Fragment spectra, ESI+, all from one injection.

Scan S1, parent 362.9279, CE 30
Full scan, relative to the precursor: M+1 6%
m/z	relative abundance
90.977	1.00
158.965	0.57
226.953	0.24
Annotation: Reads as inorganic or metal-containing ion. (p = 0.80). It comes off at 11.0 min.

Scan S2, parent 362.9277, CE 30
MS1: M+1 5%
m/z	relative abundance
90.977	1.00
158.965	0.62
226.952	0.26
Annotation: Reads as inorganic or metal-containing ion. (p = 0.80). It comes off at 11.0 min.

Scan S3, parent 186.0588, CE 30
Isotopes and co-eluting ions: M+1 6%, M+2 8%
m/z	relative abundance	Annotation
186.059	1.00	precursor
106.065	0.06	C7H8N+ (CH4O2S lost)
168.048	0.02	C8H10NOS+ (H2O lost)
93.058	0.01	C6H7N+•
84.960	0.01
Annotation: Best ion formula, uncertain: C8H12NO2S+. This spectrum alone may not be enough to confirm it. (p = 0.65). It comes off at 11.0 min.

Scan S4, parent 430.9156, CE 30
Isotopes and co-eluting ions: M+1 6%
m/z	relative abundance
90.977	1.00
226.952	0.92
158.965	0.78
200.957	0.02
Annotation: Reads as salt cluster ion (C6H6O12Na7+). (p = 0.84). It comes off at 11.0 min.

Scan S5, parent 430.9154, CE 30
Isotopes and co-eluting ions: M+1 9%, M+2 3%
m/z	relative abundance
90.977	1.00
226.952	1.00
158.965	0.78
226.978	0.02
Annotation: Reads as salt cluster ion (C6H6O12Na7+). (p = 0.84). It comes off at 11.0 min.

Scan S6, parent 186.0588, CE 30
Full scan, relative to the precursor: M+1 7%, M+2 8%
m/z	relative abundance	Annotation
186.059	1.00	precursor
106.066	0.06	C7H8N+ (CH4O2S lost)
168.048	0.02	C8H10NOS+ (H2O lost)
93.058	0.01	C6H7N+•
84.960	0.01
Annotation: Best ion formula, uncertain: C8H12NO2S+. This spectrum alone may not be enough to confirm it. (p = 0.70). It comes off at 11.0 min.

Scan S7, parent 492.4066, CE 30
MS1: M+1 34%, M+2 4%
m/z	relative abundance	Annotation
102.128	1.00	C6H16N+
85.101	0.07	C6H13+
Annotation: Best ion formula, uncertain: C30H54NO4+. (p = 0.64). It comes off at 11.0 min.

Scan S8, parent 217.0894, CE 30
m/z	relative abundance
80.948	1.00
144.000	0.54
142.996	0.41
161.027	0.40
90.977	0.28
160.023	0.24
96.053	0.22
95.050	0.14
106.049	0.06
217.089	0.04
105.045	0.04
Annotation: Precursor loses C4H8 to 161.027. Fragments with one fitting formula: 95.050 C6H7O+. It comes off at 11.0 min.

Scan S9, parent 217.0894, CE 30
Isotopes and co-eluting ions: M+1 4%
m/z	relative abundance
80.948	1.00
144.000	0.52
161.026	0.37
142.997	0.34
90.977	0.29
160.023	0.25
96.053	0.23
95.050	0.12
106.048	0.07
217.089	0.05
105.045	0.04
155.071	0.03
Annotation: Precursor loses C4H8 to 161.026. Fragments with one fitting formula: 95.050 C6H7O+. It comes off at 11.0 min.

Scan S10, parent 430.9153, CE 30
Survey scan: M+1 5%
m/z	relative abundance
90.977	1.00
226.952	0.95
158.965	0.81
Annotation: Reads as salt cluster ion (C6H6O12Na7+). (p = 0.84). It comes off at 11.0 min.

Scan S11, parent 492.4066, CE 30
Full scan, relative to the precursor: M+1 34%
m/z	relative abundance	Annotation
102.128	1.00	C6H16N+
85.101	0.07	C6H13+
Annotation: Best ion formula, uncertain: C30H54NO4+. (p = 0.69). It comes off at 11.0 min.

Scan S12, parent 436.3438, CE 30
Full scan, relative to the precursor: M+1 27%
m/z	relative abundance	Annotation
149.024	1.00	C8H5O3+
167.034	0.21	C8H7O4+
71.086	0.17	C5H11+
279.161	0.04
113.133	0.02
Annotation: Ion C26H46NO4+, likely [M+NH4]+ of C26H42O4; structure open. Likely class: Benzene and substituted derivatives. (p = 0.93). It comes off at 11.1 min.
Possible structures for C26H42O4 [M+NH4]+ (probability): 11% Dinonyl phthalate, CCCCCCCCCOC(=O)c1ccccc1C(=O)OCCCCCCCCC; 5% Octyl decyl phthalate, CCCCCCCCCCOC(=O)c1ccccc1C(=O)OCCCCCCCC; 4% 1-O-heptyl 2-O-undecyl benzene-1,2-dicarboxylate, CCCCCCCCCCCOC(=O)c1ccccc1C(=O)OCCCCCCC; 3% bis(2-ethylheptyl) benzene-1,2-dicarboxylate, CCCCCC(CC)COC(=O)c1ccccc1C(=O)OCC(CC)CCCCC; 77% other

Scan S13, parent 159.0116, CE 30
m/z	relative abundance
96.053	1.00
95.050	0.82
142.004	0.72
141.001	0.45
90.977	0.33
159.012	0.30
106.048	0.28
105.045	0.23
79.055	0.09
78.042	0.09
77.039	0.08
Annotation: Ion formula C6H7O3S+; adduct and structure open. Some main peaks are unassigned, so the spectrum may be mixed. The spectrum may be mixed. It comes off at 11.0 min.

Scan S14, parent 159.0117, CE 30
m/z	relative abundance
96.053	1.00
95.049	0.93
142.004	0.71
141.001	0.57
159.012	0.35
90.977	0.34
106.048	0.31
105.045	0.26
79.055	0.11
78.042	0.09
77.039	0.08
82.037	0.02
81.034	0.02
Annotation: Ion formula C6H7O3S+; adduct and structure open. Some main peaks are unassigned, so the spectrum may be mixed. The spectrum may be mixed. It comes off at 11.0 min.

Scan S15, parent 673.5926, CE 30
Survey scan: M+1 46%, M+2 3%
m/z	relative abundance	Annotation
673.592	1.00	precursor
305.246	0.26	C18H34NaO2+
369.353	0.03	C27H45+
161.133	0.02	C12H17+
81.070	0.02	C6H9+
310.107	0.02
308.839	0.02
Annotation: Ion C45H78NaO2+, likely [M+Na]+ of C45H78O2; structure open. Likely class: Steroids and steroid derivatives. A better scan would help confirm this. (p = 0.76). It comes off at 11.0 min.

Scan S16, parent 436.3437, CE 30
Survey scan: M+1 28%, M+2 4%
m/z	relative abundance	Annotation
149.024	1.00	C8H5O3+
167.035	0.21	C8H7O4+
71.086	0.13	C5H11+
113.133	0.02
279.160	0.02
Annotation: Ion C26H46NO4+, likely [M+NH4]+ of C26H42O4; structure open. (p = 0.93). It comes off at 11.0 min.
Possible structures for C26H42O4 [M+NH4]+ (probability): 11% Dinonyl phthalate, CCCCCCCCCOC(=O)c1ccccc1C(=O)OCCCCCCCCC; 5% Octyl decyl phthalate, CCCCCCCCCCOC(=O)c1ccccc1C(=O)OCCCCCCCC; 4% 1-O-heptyl 2-O-undecyl benzene-1,2-dicarboxylate, CCCCCCCCCCCOC(=O)c1ccccc1C(=O)OCCCCCCC; 3% bis(2-ethylheptyl) benzene-1,2-dicarboxylate, CCCCCC(CC)COC(=O)c1ccccc1C(=O)OCC(CC)CCCCC; 77% other

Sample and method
Organism or sample type: Homo sapiens
Instrument: Thermo Q Exactive Plus Orbitrap
Material: jejunum lumen supernatant
Time: time point 10
Method: CSH, positive mode
Sample metadata: factor: Time point 10
Project: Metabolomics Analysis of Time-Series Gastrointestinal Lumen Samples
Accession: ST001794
